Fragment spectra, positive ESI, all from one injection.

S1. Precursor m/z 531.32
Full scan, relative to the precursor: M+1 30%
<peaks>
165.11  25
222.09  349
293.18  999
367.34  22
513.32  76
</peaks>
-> Tentatively Kukoamine A, O=C(CCc1ccc(O)c(O)c1)NCCCNCCCCNCCCNC(=O)CCc1ccc(O)c(O)c1 (C28H42N4O6, [M+H]+). Confidence 0.56. It comes off at 14.5 min. Collision energy 35.
Chance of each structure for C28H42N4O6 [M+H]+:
- 56% Kukoamine A, O=C(CCc1ccc(O)c(O)c1)NCCCNCCCCNCCCNC(=O)CCc1ccc(O)c(O)c1
- 6% Kukoamine B, NCCCN(CCCCNCCCNC(=O)CCc1ccc(O)c(O)c1)C(=O)CCc1ccc(O)c(O)c1
- 5% Kukoamine C, NCCCN(CCCCN(CCCN)C(=O)CCc1ccc(O)c(O)c1)C(=O)CCc1ccc(O)c(O)c1
- 33% none of these

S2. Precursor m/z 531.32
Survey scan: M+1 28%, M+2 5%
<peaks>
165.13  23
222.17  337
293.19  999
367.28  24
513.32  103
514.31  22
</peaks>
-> Tentatively Kukoamine A, O=C(CCc1ccc(O)c(O)c1)NCCCNCCCCNCCCNC(=O)CCc1ccc(O)c(O)c1 (C28H42N4O6, [M+H]+). This scan alone may not settle the call. Confidence 0.58. It comes off at 14.6 min. Collision energy 35.
Chance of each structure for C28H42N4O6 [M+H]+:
- 58% Kukoamine A, O=C(CCc1ccc(O)c(O)c1)NCCCNCCCCNCCCNC(=O)CCc1ccc(O)c(O)c1
- 3% Kukoamine B, NCCCN(CCCCNCCCNC(=O)CCc1ccc(O)c(O)c1)C(=O)CCc1ccc(O)c(O)c1
- 3% Kukoamine C, NCCCN(CCCCN(CCCN)C(=O)CCc1ccc(O)c(O)c1)C(=O)CCc1ccc(O)c(O)c1
- 36% none of these

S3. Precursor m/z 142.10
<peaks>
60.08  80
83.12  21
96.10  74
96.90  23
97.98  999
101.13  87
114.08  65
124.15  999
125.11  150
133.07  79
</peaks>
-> Ion formula probably C6H12N3O+. This scan alone may not settle the call. It comes off at 14.6 min. Collision energy 35.

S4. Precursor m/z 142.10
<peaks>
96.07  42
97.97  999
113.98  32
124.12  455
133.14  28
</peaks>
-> Ion formula probably C6H12N3O+. This scan alone may not settle the call. It comes off at 14.6 min. Collision energy 35.

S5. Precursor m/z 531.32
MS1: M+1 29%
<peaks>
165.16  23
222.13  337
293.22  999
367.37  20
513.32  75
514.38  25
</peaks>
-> Tentatively Kukoamine A, O=C(CCc1ccc(O)c(O)c1)NCCCNCCCCNCCCNC(=O)CCc1ccc(O)c(O)c1 (C28H42N4O6, [M+H]+). This scan alone may not settle the call. Confidence 0.57. It comes off at 14.5 min. Collision energy 35.
Chance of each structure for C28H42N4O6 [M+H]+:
- 57% Kukoamine A, O=C(CCc1ccc(O)c(O)c1)NCCCNCCCCNCCCNC(=O)CCc1ccc(O)c(O)c1
- 4% Kukoamine B, NCCCN(CCCCNCCCNC(=O)CCc1ccc(O)c(O)c1)C(=O)CCc1ccc(O)c(O)c1
- 3% Kukoamine C, NCCCN(CCCCN(CCCN)C(=O)CCc1ccc(O)c(O)c1)C(=O)CCc1ccc(O)c(O)c1
- 36% none of these

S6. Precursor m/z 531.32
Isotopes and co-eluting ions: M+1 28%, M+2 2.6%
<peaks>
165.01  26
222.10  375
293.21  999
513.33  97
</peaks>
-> Tentatively Kukoamine A, O=C(CCc1ccc(O)c(O)c1)NCCCNCCCCNCCCNC(=O)CCc1ccc(O)c(O)c1 (C28H42N4O6, [M+H]+). This scan alone may not settle the call. Confidence 0.52. It comes off at 14.5 min. Collision energy 35.
Chance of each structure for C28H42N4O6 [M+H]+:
- 52% Kukoamine A, O=C(CCc1ccc(O)c(O)c1)NCCCNCCCCNCCCNC(=O)CCc1ccc(O)c(O)c1
- 4% Kukoamine B, NCCCN(CCCCNCCCNC(=O)CCc1ccc(O)c(O)c1)C(=O)CCc1ccc(O)c(O)c1
- 3% Kukoamine C, NCCCN(CCCCN(CCCN)C(=O)CCc1ccc(O)c(O)c1)C(=O)CCc1ccc(O)c(O)c1
- 41% none of these

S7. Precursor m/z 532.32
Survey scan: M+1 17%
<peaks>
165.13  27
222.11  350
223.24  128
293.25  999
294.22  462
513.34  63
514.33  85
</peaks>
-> Tentatively Kukoamine A, O=C(CCc1ccc(O)c(O)c1)NCCCNCCCCNCCCNC(=O)CCc1ccc(O)c(O)c1 (C28H42N4O6, [M+H]+). What was isolated is the M+1 isotope of that ion. Confidence 0.52. It comes off at 14.6 min. Collision energy 35.

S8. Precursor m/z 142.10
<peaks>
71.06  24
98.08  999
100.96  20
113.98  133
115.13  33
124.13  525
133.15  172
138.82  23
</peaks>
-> Ion formula probably C6H12N3O+. This scan alone may not settle the call. It comes off at 14.6 min. Collision energy 35.

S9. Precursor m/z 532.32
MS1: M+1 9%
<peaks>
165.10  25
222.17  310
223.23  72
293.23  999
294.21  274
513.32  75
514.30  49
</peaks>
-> Tentatively Kukoamine A, O=C(CCc1ccc(O)c(O)c1)NCCCNCCCCNCCCNC(=O)CCc1ccc(O)c(O)c1 (C28H42N4O6, [M+H]+). What was isolated is the M+1 isotope of that ion. Confidence 0.57. It comes off at 14.5 min. Collision energy 35.

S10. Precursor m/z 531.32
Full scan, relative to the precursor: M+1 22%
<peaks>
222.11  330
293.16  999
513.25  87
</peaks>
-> Tentatively Kukoamine A, O=C(CCc1ccc(O)c(O)c1)NCCCNCCCCNCCCNC(=O)CCc1ccc(O)c(O)c1 (C28H42N4O6, [M+H]+). This scan alone may not settle the call. Confidence 0.52. It comes off at 14.6 min. Collision energy 35.
Chance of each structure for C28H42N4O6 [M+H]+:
- 52% Kukoamine A, O=C(CCc1ccc(O)c(O)c1)NCCCNCCCCNCCCNC(=O)CCc1ccc(O)c(O)c1
- 4% Kukoamine B, NCCCN(CCCCNCCCNC(=O)CCc1ccc(O)c(O)c1)C(=O)CCc1ccc(O)c(O)c1
- 3% Kukoamine C, NCCCN(CCCCN(CCCN)C(=O)CCc1ccc(O)c(O)c1)C(=O)CCc1ccc(O)c(O)c1
- 41% none of these

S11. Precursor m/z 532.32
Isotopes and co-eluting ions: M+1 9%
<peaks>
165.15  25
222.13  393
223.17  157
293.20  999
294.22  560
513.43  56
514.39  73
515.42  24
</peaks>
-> Tentatively Kukoamine A, O=C(CCc1ccc(O)c(O)c1)NCCCNCCCCNCCCNC(=O)CCc1ccc(O)c(O)c1 (C28H42N4O6, [M+H]+). What was isolated is the M+1 isotope of that ion. Confidence 0.58. It comes off at 14.5 min. Collision energy 35.

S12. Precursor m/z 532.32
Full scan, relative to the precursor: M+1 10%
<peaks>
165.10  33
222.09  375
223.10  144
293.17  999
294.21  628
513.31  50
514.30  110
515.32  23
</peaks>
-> Tentatively Kukoamine A, O=C(CCc1ccc(O)c(O)c1)NCCCNCCCCNCCCNC(=O)CCc1ccc(O)c(O)c1 (C28H42N4O6, [M+H]+). What was isolated is the M+1 isotope of that ion. Confidence 0.52. It comes off at 14.5 min. Collision energy 35.

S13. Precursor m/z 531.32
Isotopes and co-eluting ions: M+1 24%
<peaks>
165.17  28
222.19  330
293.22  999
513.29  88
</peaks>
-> Tentatively Kukoamine A, O=C(CCc1ccc(O)c(O)c1)NCCCNCCCCNCCCNC(=O)CCc1ccc(O)c(O)c1 (C28H42N4O6, [M+H]+). This scan alone may not settle the call. Confidence 0.52. It comes off at 14.6 min. Collision energy 35.
Chance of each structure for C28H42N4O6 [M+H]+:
- 52% Kukoamine A, O=C(CCc1ccc(O)c(O)c1)NCCCNCCCCNCCCNC(=O)CCc1ccc(O)c(O)c1
- 4% Kukoamine B, NCCCN(CCCCNCCCNC(=O)CCc1ccc(O)c(O)c1)C(=O)CCc1ccc(O)c(O)c1
- 3% Kukoamine C, NCCCN(CCCCN(CCCN)C(=O)CCc1ccc(O)c(O)c1)C(=O)CCc1ccc(O)c(O)c1
- 41% none of these

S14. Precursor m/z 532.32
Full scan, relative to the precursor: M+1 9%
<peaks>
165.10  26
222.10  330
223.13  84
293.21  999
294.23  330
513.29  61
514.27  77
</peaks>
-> Tentatively Kukoamine A, O=C(CCc1ccc(O)c(O)c1)NCCCNCCCCNCCCNC(=O)CCc1ccc(O)c(O)c1 (C28H42N4O6, [M+H]+). What was isolated is the M+1 isotope of that ion. Confidence 0.52. It comes off at 14.5 min. Collision energy 35.

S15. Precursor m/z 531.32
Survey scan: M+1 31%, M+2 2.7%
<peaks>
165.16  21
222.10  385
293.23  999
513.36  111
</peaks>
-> Tentatively Kukoamine A, O=C(CCc1ccc(O)c(O)c1)NCCCNCCCCNCCCNC(=O)CCc1ccc(O)c(O)c1 (C28H42N4O6, [M+H]+). This scan alone may not settle the call. Confidence 0.52. It comes off at 14.5 min. Collision energy 35.
Chance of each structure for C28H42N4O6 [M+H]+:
- 52% Kukoamine A, O=C(CCc1ccc(O)c(O)c1)NCCCNCCCCNCCCNC(=O)CCc1ccc(O)c(O)c1
- 4% Kukoamine B, NCCCN(CCCCNCCCNC(=O)CCc1ccc(O)c(O)c1)C(=O)CCc1ccc(O)c(O)c1
- 3% Kukoamine C, NCCCN(CCCCN(CCCN)C(=O)CCc1ccc(O)c(O)c1)C(=O)CCc1ccc(O)c(O)c1
- 41% none of these

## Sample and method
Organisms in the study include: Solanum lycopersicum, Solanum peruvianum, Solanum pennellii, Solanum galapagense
Acquired on: LTQ-FT (Thermo Fisher Scientific)
This injection: tissue: fruit; organism: Solanum peruvianum; cultivar: LA0372
Study: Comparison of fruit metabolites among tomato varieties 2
